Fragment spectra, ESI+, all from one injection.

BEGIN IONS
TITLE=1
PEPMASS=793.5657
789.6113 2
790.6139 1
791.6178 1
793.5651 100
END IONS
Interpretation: Best ion formula, uncertain: C40H82NaO13+. Another ion of the same compound would help confirm this. Retention 7.6 min.

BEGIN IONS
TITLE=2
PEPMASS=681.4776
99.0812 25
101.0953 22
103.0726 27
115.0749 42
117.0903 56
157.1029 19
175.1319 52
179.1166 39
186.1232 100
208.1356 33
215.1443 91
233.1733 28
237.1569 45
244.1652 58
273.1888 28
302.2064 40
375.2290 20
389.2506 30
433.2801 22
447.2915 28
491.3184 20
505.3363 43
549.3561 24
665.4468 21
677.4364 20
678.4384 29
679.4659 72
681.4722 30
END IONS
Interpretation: No formula scored well. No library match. Retention 7.6 min.

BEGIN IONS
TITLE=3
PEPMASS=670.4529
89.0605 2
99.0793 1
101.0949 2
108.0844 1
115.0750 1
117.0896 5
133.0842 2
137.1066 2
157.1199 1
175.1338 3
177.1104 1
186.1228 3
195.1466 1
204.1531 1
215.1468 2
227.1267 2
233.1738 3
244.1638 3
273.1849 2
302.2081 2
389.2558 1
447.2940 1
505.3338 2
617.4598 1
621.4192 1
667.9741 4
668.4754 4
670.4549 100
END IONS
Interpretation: Low-mass fragments fit 137.1066 C8H13N2+, 115.0750 C6H11O2+. No formula scored well. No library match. Retention 7.7 min.

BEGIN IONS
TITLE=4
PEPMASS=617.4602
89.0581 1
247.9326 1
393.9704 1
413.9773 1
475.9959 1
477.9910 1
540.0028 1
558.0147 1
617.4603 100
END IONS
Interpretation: Composition C32H66NaO9+; not identified further. Another ion of the same compound would help confirm this. Retention 7.7 min.

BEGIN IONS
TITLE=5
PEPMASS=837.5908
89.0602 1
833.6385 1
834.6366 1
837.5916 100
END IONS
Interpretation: Best ion formula, uncertain: C42H86NaO14+. Another ion of the same compound would help confirm this. Retention 7.6 min.

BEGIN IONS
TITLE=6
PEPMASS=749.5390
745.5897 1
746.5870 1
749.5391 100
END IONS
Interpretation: Best ion formula, uncertain: C38H78NaO12+. Another ion of the same compound would help confirm this. Retention 7.6 min.

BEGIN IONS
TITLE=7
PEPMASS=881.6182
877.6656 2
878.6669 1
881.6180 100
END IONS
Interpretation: Best ion formula, uncertain: C44H90NaO15+. Another ion of the same compound would help confirm this. Retention 7.6 min.

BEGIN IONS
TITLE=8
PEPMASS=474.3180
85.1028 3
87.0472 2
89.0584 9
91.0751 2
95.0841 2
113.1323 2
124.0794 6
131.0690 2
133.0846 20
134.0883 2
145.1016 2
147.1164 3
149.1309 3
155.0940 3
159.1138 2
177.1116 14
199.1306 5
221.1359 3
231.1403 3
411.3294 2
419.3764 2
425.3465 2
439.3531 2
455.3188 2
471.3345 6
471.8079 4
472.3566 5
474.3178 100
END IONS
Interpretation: Low-mass fragments fit 147.1164 C11H15+, 145.1016 C11H13+, 113.1323 C8H17+, 91.0751 C4H11O2+. No formula scored well. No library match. Retention 7.6 min.

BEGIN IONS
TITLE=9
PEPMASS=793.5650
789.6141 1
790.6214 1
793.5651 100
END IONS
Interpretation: Best ion formula, uncertain: C40H82NaO13+. Another ion of the same compound would help confirm this. Retention 7.6 min.

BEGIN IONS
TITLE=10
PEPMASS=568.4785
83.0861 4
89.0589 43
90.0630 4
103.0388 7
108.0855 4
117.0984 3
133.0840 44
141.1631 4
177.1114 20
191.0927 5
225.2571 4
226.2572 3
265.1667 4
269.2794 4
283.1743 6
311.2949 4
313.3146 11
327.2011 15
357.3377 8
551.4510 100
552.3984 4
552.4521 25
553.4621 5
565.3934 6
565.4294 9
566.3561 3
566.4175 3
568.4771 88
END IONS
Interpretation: [M+NH4]+ of C30H62O8; a weak lead is CCCCCCCCCCCCCCCCOCCOCCOCCOCCOCCOCCOCCO or something close to it. Class: Organooxygen compounds. Confidence 0.63. Retention 7.7 min.
Candidates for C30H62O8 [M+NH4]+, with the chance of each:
CCCCCCCCCCCCCCCCOCCOCCOCCOCCOCCOCCOCCO (0.63)
none of these (0.37)
Peaks:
103.0388 C4H7O3+
141.1631 C10H21+
283.1743 C12H27O7+
327.2011 C14H31O8+
551.4510 C30H63O8+ loss of NH3
568.4771 C30H66NO8+ (precursor)

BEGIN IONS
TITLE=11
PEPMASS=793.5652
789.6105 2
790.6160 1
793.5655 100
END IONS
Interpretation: Best ion formula, uncertain: C40H82NaO13+. Another ion of the same compound would help confirm this. Retention 7.6 min.

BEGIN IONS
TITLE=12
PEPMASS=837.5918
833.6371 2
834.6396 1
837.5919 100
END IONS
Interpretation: Best ion formula, uncertain: C42H86NaO14+. Another ion of the same compound would help confirm this. Retention 7.6 min.

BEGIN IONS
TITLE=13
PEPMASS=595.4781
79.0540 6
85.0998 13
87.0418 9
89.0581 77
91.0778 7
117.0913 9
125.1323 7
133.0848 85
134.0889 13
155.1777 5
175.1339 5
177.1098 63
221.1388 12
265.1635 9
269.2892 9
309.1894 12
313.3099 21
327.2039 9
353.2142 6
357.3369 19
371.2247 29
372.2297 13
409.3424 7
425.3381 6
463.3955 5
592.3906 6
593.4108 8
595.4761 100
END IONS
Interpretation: Best ion formula, uncertain: C32H67O9+. This scan alone may not settle the call. Retention 7.7 min.

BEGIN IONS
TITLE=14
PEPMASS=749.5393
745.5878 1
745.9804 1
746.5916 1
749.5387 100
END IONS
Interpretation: Best ion formula, uncertain: C38H78NaO12+. Another ion of the same compound would help confirm this. Retention 7.6 min.

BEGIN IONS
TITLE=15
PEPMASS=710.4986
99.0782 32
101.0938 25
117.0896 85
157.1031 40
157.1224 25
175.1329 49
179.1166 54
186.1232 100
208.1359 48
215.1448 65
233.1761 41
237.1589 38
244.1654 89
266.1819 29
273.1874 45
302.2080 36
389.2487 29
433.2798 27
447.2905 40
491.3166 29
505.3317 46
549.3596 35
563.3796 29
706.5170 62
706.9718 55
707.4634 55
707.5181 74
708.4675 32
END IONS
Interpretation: Low-mass fragments fit 157.1224 C9H17O2+. No formula scored well. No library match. Retention 7.7 min.

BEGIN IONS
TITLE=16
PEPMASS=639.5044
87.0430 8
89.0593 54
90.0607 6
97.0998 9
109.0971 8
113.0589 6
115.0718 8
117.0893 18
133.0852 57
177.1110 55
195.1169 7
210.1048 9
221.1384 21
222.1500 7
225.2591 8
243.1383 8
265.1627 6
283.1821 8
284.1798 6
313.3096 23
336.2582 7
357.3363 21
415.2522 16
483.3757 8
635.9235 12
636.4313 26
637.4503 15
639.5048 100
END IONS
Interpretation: Ion C34H71O10+, likely [M+H]+ of C34H70O10; structure open. Class: Organooxygen compounds. Confidence 0.88. Retention 7.7 min.
Candidates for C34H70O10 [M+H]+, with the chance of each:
CCCCCCCCCCCCCCCCOCCOCCOCCOCCOCCOCCOCCOCCOCCO (0.45)
none of these (0.55)
Peaks:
87.0430 C4H7O2+
113.0589 C6H9O2+
195.1169 C15H15+
243.1383 C16H19O2+
313.3096 C20H41O2+
357.3363 C22H45O3+
415.2522 C18H39O10+
639.5048 C34H71O10+ (precursor)

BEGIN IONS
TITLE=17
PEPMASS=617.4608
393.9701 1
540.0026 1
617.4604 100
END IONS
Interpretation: Best ion formula, uncertain: C32H66NaO9+. Another ion of the same compound would help confirm this. Retention 7.7 min.

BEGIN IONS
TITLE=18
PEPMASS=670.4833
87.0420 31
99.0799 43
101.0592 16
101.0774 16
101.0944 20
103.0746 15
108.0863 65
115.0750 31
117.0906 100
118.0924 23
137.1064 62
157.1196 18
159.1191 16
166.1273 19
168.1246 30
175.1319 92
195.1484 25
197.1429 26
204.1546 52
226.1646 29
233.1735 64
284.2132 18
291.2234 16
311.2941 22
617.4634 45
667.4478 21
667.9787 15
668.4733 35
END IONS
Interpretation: Low-mass fragments fit 137.1064 C8H13N2+, 115.0750 C6H11O2+. No formula scored well. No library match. Retention 7.6 min.

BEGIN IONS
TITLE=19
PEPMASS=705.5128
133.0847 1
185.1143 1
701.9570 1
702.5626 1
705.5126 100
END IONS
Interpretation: Best ion formula, uncertain: C36H74NaO11+. Another ion of the same compound would help confirm this. Retention 7.6 min.
